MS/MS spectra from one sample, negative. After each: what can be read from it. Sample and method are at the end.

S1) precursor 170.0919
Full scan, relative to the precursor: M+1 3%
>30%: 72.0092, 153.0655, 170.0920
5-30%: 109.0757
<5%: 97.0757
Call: Losses from the precursor: NH3 to 153.0655. Elutes at 4.6 min. CE 77.

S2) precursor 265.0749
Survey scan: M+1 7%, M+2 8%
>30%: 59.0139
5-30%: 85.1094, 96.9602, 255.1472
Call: Ion formula probably C10H17O6S-. Estimated probability 0.62. Elutes at 4.5 min. CE 77.
Peak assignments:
  96.9602 = HO4S-
  59.0139 = C2H3O2-

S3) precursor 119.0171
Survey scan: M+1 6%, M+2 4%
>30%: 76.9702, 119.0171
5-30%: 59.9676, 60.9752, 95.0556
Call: Ion formula probably C4H7O2S-. Likely class: Sulfonyls. Estimated probability 0.51. Elutes at 4.5 min. CE 77.
Peak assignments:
  119.0171 = C4H7O2S- (precursor)
  76.9702 = CHO2S- (loss of C3H6)
  60.9752 = CHOS- (loss of C3H6O)

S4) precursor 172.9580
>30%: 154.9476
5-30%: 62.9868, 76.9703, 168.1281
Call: Likely inorganic or metal-containing ion. Estimated probability 0.65. The spectrum may be mixed. Elutes at 4.6 min. CE 77.

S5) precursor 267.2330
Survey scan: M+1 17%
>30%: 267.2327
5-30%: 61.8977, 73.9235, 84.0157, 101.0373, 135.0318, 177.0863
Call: Ion formula probably C17H31O2-. Elutes at 4.6 min. CE 77.

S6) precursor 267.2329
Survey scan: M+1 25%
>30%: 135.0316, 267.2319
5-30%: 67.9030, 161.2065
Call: Ion formula probably C17H31O2-. Elutes at 4.6 min. CE 77.

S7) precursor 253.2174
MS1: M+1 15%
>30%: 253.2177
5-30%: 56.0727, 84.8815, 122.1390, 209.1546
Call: Likely formula C16H30O2 ([M-H]-, ion C16H29O2-). Elutes at 4.6 min. CE 77.

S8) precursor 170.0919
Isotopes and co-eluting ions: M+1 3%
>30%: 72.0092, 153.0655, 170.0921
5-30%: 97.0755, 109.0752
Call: Losses from the precursor: NH3 to 153.0655. Elutes at 4.6 min. CE 77.

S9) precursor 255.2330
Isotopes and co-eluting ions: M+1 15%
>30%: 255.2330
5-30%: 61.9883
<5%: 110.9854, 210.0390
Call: The ion is C16H31O2-. Elutes at 4.6 min. CE 77.

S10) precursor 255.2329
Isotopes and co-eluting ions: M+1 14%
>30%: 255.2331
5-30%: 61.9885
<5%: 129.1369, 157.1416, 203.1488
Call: The ion is C16H31O2-. Elutes at 4.5 min. CE 77.

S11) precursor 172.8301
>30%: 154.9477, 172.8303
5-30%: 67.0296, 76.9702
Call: Likely inorganic or metal-containing ion. Estimated probability 0.80. The spectrum may be mixed. Elutes at 4.6 min. CE 77.

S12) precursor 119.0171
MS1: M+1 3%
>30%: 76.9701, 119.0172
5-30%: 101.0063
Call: Ion formula probably C4H7O2S-. This scan alone may not settle the call. Estimated probability 0.90. Elutes at 4.6 min. CE 77.
Peak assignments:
  119.0172 = C4H7O2S- (precursor)
  101.0063 = C4H5OS- (loss of H2O)
  76.9701 = CHO2S- (loss of C3H6)

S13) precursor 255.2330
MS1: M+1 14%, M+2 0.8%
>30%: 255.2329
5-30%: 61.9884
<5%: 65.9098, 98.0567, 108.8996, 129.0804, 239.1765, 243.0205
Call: Ion formula probably C16H31O2-. Elutes at 4.6 min. CE 77.

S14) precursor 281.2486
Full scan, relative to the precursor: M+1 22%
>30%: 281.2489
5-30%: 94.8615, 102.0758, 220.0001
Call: The ion is C18H33O2-. Elutes at 4.6 min. CE 77.

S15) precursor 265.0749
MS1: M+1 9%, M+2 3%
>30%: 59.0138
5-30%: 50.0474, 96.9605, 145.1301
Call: Ion formula probably C10H17O6S-. Estimated probability 0.88. Elutes at 4.6 min. CE 77.
Peak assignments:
  96.9605 = HO4S-
  59.0138 = C2H3O2-

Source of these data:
Sample origin: Escherichia coli
Mass spectrometer: Thermo Orbitrap Exploris 240
This injection: treatment: untreated growth control; time: 2 h; material: bacterial cell pellet; strain: clinical isolate; sample source: E coli bacteria medium supernatant
Dataset: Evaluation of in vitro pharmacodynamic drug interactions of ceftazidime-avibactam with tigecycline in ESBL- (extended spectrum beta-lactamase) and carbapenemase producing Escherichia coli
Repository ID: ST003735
